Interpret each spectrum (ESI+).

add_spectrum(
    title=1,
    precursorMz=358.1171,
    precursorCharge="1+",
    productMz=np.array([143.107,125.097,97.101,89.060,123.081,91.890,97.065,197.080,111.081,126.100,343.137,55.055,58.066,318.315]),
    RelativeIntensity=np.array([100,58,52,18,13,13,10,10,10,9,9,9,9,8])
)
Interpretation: Tentative formulas, best first: C12H24NO9S+ (score 0.58, explains 65%). If C12H24NO9S+: peaks explained: 197.080 C10H13O4+, 143.107 C8H15O2+, 125.097 C8H13O+, 123.081 C8H11O+, 111.081 C7H11O+, 97.101 C7H13+, 97.065 C6H9O+, 89.060 C4H9O2+, 58.066 C3H8N+, 55.055 C4H7+. Eluted at 2.8 min.

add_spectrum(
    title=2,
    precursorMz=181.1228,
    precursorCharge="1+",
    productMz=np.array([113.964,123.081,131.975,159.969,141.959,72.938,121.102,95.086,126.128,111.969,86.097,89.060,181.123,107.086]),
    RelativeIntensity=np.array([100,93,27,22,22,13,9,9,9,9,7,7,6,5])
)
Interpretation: Tentative composition C11H17O2+. This spectrum alone may not be enough to confirm it. Much of the strong signal is not assigned to this ion. Eluted at 2.8 min.

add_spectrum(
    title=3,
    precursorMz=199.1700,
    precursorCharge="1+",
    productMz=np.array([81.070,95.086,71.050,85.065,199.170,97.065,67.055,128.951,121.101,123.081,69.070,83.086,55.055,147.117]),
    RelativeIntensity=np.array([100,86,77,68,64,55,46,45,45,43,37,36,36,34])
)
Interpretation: Ion C12H23O2+, likely [M+H]+ of C12H22O2; structure open. Eluted at 2.9 min.
Peak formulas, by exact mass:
  55.055 = C4H7+
  67.055 = C5H7+
  69.070 = C5H9+
  71.050 = C4H7O+
  81.070 = C6H9+
  83.086 = C6H11+
  85.065 = C5H9O+
  95.086 = C7H11+
  97.065 = C6H9O+
  121.101 = C9H13+ loss of C3H10O2
  147.117 = C11H15+ loss of CH8O2
  199.170 = C12H23O2+ (precursor)

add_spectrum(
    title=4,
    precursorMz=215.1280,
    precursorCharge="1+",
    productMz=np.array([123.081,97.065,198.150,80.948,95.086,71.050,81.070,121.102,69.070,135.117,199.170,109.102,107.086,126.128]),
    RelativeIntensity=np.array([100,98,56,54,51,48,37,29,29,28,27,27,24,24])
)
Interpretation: Tentative composition C11H19O4+. Eluted at 3.0 min.
Peak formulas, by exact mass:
  69.070 = C5H9+
  71.050 = C4H7O+
  81.070 = C6H9+
  95.086 = C7H11+
  97.065 = C6H9O+
  107.086 = C8H11+
  109.102 = C8H13+
  121.102 = C9H13+ loss of C2H6O4
  123.081 = C8H11O+ loss of C3H8O3
  135.117 = C10H15+ loss of CH4O4

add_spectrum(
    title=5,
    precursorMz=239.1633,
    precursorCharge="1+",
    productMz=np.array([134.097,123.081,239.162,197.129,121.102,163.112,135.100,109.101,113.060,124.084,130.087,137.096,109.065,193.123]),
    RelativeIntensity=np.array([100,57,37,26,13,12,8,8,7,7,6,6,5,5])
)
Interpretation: Small ions: 163.112 C11H15O+, 137.096 C9H13O+, 123.081 C8H11O+, 121.102 C9H13+, 113.060 C6H9O2+, 109.101 C8H13+, 109.065 C7H9O+. Eluted at 3.0 min.

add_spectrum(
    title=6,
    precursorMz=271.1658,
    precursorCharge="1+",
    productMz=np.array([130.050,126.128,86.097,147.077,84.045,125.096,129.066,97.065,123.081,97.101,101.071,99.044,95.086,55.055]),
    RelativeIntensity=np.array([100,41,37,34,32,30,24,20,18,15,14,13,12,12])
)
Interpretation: Likely the lipid FA 8:1 amide of glutamine (C13H22N2O4, [M+H]+). Eluted at 3.0 min.
Peak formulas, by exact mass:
  55.055 = C4H7+
  84.045 = C4H6NO+
  86.097 = C5H12N+
  95.086 = C7H11+
  97.065 = C6H9O+
  97.101 = C7H13+
  99.044 = C5H7O2+
  101.071 = C4H9N2O+
  123.081 = C8H11O+
  125.096 = C8H13O+
  126.128 = C8H16N+
  129.066 = C5H9N2O2+
  130.050 = C5H8NO3+
  147.077 = C5H11N2O3+

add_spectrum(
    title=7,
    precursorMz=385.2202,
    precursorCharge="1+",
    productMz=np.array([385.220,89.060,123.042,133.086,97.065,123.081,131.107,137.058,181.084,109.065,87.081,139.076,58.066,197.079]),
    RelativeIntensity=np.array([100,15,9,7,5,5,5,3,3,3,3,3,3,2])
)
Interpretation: Small ions: 139.076 C8H11O2+, 133.086 C6H13O3+, 131.107 C7H15O2+, 123.081 C8H11O+, 109.065 C7H9O+, 97.065 C6H9O+, 89.060 C4H9O2+, 87.081 C5H11O+, 58.066 C3H8N+. Eluted at 3.1 min.

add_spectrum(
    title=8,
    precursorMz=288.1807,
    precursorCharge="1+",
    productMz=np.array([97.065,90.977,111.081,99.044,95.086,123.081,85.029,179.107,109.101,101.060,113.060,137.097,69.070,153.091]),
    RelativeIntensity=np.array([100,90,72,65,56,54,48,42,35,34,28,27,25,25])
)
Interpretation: Tentative composition C14H26NO5+. Eluted at 3.1 min.
Peak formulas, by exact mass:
  69.070 = C5H9+
  85.029 = C4H5O2+
  95.086 = C7H11+
  97.065 = C6H9O+
  99.044 = C5H7O2+
  101.060 = C5H9O2+
  109.101 = C8H13+
  111.081 = C7H11O+
  113.060 = C6H9O2+
  123.081 = C8H11O+
  137.097 = C9H13O+
  153.091 = C9H13O2+
  179.107 = C11H15O2+

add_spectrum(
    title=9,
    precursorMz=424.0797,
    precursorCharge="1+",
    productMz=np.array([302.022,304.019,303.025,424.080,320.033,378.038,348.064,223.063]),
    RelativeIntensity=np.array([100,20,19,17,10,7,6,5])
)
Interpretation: Tentatively CCOC(=O)c1c(COCC(=O)O)nc(CO)c(C(=O)O)c1-c1ccccc1Cl or a related isomer (C19H18ClNO8, [M+H]+). Class: Benzene and substituted derivatives. Eluted at 3.1 min.
Peak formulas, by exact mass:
  302.022 = C15H9ClNO4+
  320.033 = C15H11ClNO5+
  348.064 = C17H15ClNO5+ loss of C2H4O3
  378.038 = C17H13ClNO7+ loss of C2H6O
  424.080 = C19H19ClNO8+ (precursor)
Structure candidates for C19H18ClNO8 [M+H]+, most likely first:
  0.27 CCOC(=O)c1c(COCC(=O)O)nc(CO)c(C(=O)O)c1-c1ccccc1Cl
  0.04 CCOC(=O)c1c(COCC(=O)O)nc(C)c(C(=O)O)c1-c1c(O)cccc1Cl (in silico)
  0.69 not listed

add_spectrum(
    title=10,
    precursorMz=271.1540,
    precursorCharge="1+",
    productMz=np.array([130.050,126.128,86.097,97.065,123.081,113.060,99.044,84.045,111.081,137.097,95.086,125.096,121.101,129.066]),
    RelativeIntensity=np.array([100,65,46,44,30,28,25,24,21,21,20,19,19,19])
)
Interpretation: Neutral losses: C6H10O4 to 125.096. Small ions: 137.097 C9H13O+, 126.128 C8H16N+, 125.096 C8H13O+, 123.081 C8H11O+, 121.101 C9H13+, 113.060 C6H9O2+, 111.081 C7H11O+, 99.044 C5H7O2+, 97.065 C6H9O+, 95.086 C7H11+, 86.097 C5H12N+, 84.045 C4H6NO+. Eluted at 3.2 min.

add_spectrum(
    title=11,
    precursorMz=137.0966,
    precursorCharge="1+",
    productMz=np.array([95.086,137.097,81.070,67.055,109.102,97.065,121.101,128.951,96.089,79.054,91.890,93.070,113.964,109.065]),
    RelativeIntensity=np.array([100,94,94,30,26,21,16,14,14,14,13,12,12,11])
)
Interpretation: Ion C9H13O+, likely [M+H]+ of C9H12O; structure open. Eluted at 3.3 min.
Peak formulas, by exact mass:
  67.055 = C5H7+ loss of C4H6O
  79.054 = C6H7+ loss of C3H6O
  81.070 = C6H9+ loss of C3H4O
  93.070 = C7H9+ loss of C2H4O
  95.086 = C7H11+ loss of C2H2O
  97.065 = C6H9O+ loss of C3H4
  109.065 = C7H9O+ loss of C2H4
  109.102 = C8H13+ loss of CO
  137.097 = C9H13O+ (precursor)

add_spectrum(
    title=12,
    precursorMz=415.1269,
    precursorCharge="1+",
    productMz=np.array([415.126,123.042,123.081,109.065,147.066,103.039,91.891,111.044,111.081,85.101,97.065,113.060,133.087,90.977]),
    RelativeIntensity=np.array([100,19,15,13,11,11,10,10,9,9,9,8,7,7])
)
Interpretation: Small ions: 147.066 C6H11O4+, 133.087 C6H13O3+, 123.081 C8H11O+, 113.060 C6H9O2+, 111.081 C7H11O+, 111.044 C6H7O2+, 109.065 C7H9O+, 103.039 C4H7O3+, 97.065 C6H9O+, 85.101 C6H13+. Tentative formulas, best first: C22H20N2NaO5+ (score 0.09, explains 74%). Eluted at 3.3 min.

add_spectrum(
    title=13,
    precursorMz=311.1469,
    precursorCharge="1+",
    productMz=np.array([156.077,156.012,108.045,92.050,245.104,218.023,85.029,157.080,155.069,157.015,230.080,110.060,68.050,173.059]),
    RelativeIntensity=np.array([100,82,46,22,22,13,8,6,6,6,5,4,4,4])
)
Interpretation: Tentative composition C14H24NaO6+. This ion alone may not settle the call. Eluted at 3.3 min.

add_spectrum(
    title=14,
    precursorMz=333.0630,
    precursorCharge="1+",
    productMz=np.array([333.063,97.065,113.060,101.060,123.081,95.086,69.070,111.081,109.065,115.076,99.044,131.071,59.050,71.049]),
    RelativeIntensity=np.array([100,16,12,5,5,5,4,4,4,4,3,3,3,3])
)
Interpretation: Likely Sulfadimethoxine, COc1cc(NS(=O)(=O)c2ccc(N)cc2)nc(OC)n1 (C12H14N4O4S, [M+Na]+). Class: Benzene and substituted derivatives. This ion alone may not settle the call. Eluted at 3.4 min.
Peak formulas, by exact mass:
  59.050 = C3H7O+
  69.070 = C5H9+
  71.049 = C4H7O+
  95.086 = C7H11+
  97.065 = C6H9O+
  99.044 = C5H7O2+
  101.060 = C5H9O2+
  109.065 = C7H9O+
  111.081 = C7H11O+
  113.060 = C6H9O2+
  115.076 = C6H11O2+
  123.081 = C8H11O+
  131.071 = C6H11O3+
  333.063 = C12H14N4NaO4S+ (precursor)

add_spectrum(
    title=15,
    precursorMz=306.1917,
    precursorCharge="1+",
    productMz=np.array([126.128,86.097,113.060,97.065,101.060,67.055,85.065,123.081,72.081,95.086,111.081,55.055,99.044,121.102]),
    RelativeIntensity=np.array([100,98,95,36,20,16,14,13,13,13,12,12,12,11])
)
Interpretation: Tentative composition C14H28NO6+. Eluted at 3.4 min.
Peak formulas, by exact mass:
  55.055 = C4H7+
  67.055 = C5H7+
  85.065 = C5H9O+
  95.086 = C7H11+
  97.065 = C6H9O+
  99.044 = C5H7O2+
  101.060 = C5H9O2+
  111.081 = C7H11O+
  113.060 = C6H9O2+
  121.102 = C9H13+
  123.081 = C8H11O+

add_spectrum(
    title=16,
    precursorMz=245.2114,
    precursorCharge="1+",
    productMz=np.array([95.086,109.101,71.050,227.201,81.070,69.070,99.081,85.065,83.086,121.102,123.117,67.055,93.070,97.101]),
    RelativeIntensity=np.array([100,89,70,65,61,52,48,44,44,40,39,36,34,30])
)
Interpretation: Neutral losses: H2O to 227.201. Small ions: 99.081 C6H11O+, 97.101 C7H13+, 85.065 C5H9O+, 83.086 C6H11+, 71.050 C4H7O+, 69.070 C5H9+. Eluted at 3.4 min.

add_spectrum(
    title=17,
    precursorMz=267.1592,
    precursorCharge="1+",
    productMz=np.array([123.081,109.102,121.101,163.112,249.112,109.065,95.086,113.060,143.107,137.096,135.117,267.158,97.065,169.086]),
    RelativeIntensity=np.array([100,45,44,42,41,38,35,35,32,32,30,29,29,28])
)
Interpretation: Ion C15H23O4+, likely [M+H]+ of C15H22O4; structure open. Eluted at 3.5 min.
Peak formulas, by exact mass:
  95.086 = C7H11+
  97.065 = C6H9O+
  109.065 = C7H9O+
  109.102 = C8H13+
  113.060 = C6H9O2+
  121.101 = C9H13+
  123.081 = C8H11O+
  135.117 = C10H15+
  137.096 = C9H13O+
  143.107 = C8H15O2+
  163.112 = C11H15O+
  169.086 = C9H13O3+ loss of C6H10O
  267.158 = C15H23O4+ (precursor)
Structure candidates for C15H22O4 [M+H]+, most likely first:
  0.14 CC1=COC2OC3(C)CCC4C(C)CCC1C24OO3
  0.03 Deoxyartemisinin, CC1CCC2C(C)C(=O)OC3OC4(C)CCC1C32O4
  0.83 not listed

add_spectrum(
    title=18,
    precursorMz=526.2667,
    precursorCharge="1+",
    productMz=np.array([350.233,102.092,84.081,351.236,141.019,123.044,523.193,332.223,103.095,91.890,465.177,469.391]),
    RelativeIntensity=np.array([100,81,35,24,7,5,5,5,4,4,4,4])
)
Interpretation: Tentative composition C26H40NO10+. This spectrum alone may not be enough to confirm it. Eluted at 3.5 min.
Peak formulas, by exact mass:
  123.044 = C7H7O2+
  141.019 = C6H5O4+
  332.223 = C20H30NO3+
  350.233 = C20H32NO4+

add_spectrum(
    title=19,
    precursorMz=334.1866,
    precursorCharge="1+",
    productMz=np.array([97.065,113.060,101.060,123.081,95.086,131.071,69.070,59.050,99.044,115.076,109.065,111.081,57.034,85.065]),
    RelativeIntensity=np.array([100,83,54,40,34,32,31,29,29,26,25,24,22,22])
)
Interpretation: Ion C15H28NO7+, likely [M+NH4]+ of C15H24O7; structure open. Eluted at 3.5 min.
Peak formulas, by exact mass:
  57.034 = C3H5O+
  59.050 = C3H7O+
  69.070 = C5H9+
  85.065 = C5H9O+
  95.086 = C7H11+
  97.065 = C6H9O+
  99.044 = C5H7O2+
  101.060 = C5H9O2+
  109.065 = C7H9O+
  111.081 = C7H11O+
  113.060 = C6H9O2+
  115.076 = C6H11O2+
  123.081 = C8H11O+
  131.071 = C6H11O3+

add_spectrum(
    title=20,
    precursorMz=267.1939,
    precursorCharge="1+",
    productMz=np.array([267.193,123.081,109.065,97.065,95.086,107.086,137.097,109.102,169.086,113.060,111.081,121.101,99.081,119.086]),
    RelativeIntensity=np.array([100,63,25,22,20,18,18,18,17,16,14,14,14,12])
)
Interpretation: Small ions: 169.086 C9H13O3+, 137.097 C9H13O+, 123.081 C8H11O+, 121.101 C9H13+, 119.086 C9H11+, 113.060 C6H9O2+, 111.081 C7H11O+, 109.102 C8H13+, 109.065 C7H9O+, 107.086 C8H11+, 99.081 C6H11O+, 97.065 C6H9O+, 95.086 C7H11+. Eluted at 3.5 min.

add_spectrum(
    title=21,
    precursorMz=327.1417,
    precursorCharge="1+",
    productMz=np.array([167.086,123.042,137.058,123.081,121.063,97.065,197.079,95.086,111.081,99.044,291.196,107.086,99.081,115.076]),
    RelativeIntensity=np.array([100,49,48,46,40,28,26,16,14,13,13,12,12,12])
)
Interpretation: Tentative composition C14H24NaO7+. A better scan would help confirm this. Eluted at 3.5 min.
Peak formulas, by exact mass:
  95.086 = C7H11+
  97.065 = C6H9O+
  99.044 = C5H7O2+
  99.081 = C6H11O+
  107.086 = C8H11+
  111.081 = C7H11O+
  115.076 = C6H11O2+
  121.063 = C6H10NaO+
  123.042 = C5H8NaO2+
  123.081 = C8H11O+
  137.058 = C6H10NaO2+
  167.086 = C13H11+
  197.079 = C8H14NaO4+

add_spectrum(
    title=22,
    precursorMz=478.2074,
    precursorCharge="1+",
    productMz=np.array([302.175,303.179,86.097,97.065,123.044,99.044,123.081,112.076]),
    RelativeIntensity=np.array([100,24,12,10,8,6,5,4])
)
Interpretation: Tentative composition C24H32NO9+. Eluted at 3.6 min.
Peak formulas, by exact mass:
  86.097 = C5H12N+
  97.065 = C6H9O+
  99.044 = C5H7O2+
  112.076 = C6H10NO+
  123.044 = C7H7O2+
  123.081 = C8H11O+
  302.175 = C18H24NO3+

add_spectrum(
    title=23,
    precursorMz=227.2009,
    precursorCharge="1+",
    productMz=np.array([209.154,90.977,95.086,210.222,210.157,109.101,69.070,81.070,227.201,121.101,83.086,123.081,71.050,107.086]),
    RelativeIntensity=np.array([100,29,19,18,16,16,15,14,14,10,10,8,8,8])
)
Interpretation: Ion C14H27O2+, likely [M+H]+ of C14H26O2; structure open. Much of the strong signal is not assigned to this ion. Eluted at 3.6 min.

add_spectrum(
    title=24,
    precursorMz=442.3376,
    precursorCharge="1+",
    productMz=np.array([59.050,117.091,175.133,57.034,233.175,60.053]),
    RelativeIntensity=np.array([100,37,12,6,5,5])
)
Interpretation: Likely PPG (7), CC(O)COC(C)COC(C)COC(C)COC(C)COC(C)COC(C)CO (C21H44O8, [M+NH4]+). Class: Organooxygen compounds. Eluted at 3.7 min.
Peak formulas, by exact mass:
  57.034 = C3H5O+
  59.050 = C3H7O+
  117.091 = C6H13O2+
  175.133 = C9H19O3+
  233.175 = C12H25O4+
Structure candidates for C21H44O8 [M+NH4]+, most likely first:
  0.84 PPG (7), CC(O)COC(C)COC(C)COC(C)COC(C)COC(C)COC(C)CO
  0.03 CC(O)COCC(C)OCC(C)OCC(C)OCC(C)OCC(C)OCC(C)O
  0.13 not listed

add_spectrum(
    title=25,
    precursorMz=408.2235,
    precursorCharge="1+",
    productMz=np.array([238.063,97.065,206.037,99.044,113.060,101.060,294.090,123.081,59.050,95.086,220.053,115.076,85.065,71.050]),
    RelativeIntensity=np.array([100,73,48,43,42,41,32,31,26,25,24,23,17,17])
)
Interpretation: Small ions: 123.081 C8H11O+, 115.076 C6H11O2+, 113.060 C6H9O2+, 101.060 C5H9O2+, 99.044 C5H7O2+, 97.065 C6H9O+, 95.086 C7H11+, 85.065 C5H9O+, 71.050 C4H7O+, 59.050 C3H7O+. Eluted at 3.7 min.

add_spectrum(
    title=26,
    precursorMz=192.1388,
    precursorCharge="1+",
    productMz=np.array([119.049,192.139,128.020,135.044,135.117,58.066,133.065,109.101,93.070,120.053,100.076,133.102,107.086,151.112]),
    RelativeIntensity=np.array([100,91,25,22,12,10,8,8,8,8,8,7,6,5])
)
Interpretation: Likely DEET, CCN(CC)C(=O)c1cccc(C)c1 (C12H17NO, [M+H]+). Class: Benzene and substituted derivatives. Eluted at 3.7 min.
Peak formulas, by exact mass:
  58.066 = C3H8N+
  93.070 = C7H9+ (*c1cccc(C)c1)
  100.076 = C5H10NO+ (*C(=O)N(CC)CC)
  107.086 = C8H11+ loss of C4H7NO
  109.101 = C8H13+ loss of C4H5NO
  119.049 = C8H7O+ (*C(=O)c1cccc(C)c1)
  133.065 = C9H9O+ loss of C3H9N
  133.102 = C10H13+ loss of C2H5NO
  135.117 = C10H15+ loss of C2H3NO
  151.112 = C10H15O+ loss of C2H3N
  192.139 = C12H18NO+ (precursor)
Structure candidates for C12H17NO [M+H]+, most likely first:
  0.86 DEET, CCN(CC)C(=O)c1cccc(C)c1
  0.04 N,N-diethyl-4-methylbenzamide, CCN(CC)C(=O)c1ccc(C)cc1
  0.10 not listed

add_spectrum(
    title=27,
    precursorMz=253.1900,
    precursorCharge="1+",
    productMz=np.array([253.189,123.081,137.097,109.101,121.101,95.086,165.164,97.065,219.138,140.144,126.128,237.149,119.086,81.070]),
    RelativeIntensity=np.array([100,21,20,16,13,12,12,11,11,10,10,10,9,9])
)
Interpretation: Small ions: 165.164 C12H21+, 140.144 C9H18N+, 137.097 C9H13O+, 126.128 C8H16N+, 123.081 C8H11O+, 121.101 C9H13+, 119.086 C9H11+, 109.101 C8H13+, 97.065 C6H9O+, 95.086 C7H11+, 81.070 C6H9+. Eluted at 3.7 min.

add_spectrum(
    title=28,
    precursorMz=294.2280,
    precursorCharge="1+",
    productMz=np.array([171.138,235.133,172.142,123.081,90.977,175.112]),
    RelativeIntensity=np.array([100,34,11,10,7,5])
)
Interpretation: Ion C14H32NO5+, likely [M+NH4]+ of C14H28O5; structure open. Much of the strong signal is not assigned to this ion. Eluted at 3.7 min.

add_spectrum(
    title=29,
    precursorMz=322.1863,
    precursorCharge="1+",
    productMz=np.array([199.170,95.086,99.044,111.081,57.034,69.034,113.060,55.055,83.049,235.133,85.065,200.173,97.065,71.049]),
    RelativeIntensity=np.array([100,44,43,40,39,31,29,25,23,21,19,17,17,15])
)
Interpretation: Ion C14H28NO7+, likely [M+NH4]+ of C14H24O7; structure open. Eluted at 3.7 min.
Peak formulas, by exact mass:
  55.055 = C4H7+
  57.034 = C3H5O+
  69.034 = C4H5O+
  71.049 = C4H7O+
  83.049 = C5H7O+
  85.065 = C5H9O+
  95.086 = C7H11+
  97.065 = C6H9O+
  99.044 = C5H7O2+
  111.081 = C7H11O+
  113.060 = C6H9O2+
  199.170 = C12H23O2+
